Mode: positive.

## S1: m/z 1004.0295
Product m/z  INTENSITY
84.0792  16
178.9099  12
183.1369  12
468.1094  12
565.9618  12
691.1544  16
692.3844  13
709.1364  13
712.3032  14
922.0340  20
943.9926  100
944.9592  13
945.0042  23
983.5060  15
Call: Neutral losses: C3H9N to 944.9592. By mass alone: 84.0792 C5H10N+. Commonly read as 84.0792 (lysine or pipecolate immonium), though other structures fit. RT = 3.7 min

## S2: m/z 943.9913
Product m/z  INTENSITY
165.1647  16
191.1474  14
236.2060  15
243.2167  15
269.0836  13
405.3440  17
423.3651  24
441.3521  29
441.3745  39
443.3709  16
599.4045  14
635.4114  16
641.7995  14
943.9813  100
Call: By mass alone: 165.1647 C12H21+. RT = 4.7 min

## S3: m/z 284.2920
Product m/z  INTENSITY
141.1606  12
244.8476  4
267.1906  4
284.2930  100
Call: Best ion formula, uncertain: C18H38NO+. RT = 7.7 min

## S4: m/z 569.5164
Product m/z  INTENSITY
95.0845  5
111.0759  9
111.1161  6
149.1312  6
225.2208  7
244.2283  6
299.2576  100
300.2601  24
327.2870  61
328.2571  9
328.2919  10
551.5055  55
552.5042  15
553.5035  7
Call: Best ion formula, uncertain: C35H69O5+. RT = 9.3 min.
Fragment ions: 95.0845: C7H11+; 111.1161: C8H15+; 149.1312: C11H17+; 225.2208: C15H29O+; 299.2576: C18H35O3+; 327.2870: C20H39O3+; 551.5055: C35H67O4+ loss of H2O

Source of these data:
Sample origin: Staphylococcus aureus
Acquired on: maXis
Extract: ethyl acetate/methanol 50/50, SPE Oasis HLB
Clinical group: atopic dermatitis
Material: bacterial isolate extract
Title: Staphylococcus aureus with Solid Phase Extraction
Keywords: metabolomics, LC-MS
Repository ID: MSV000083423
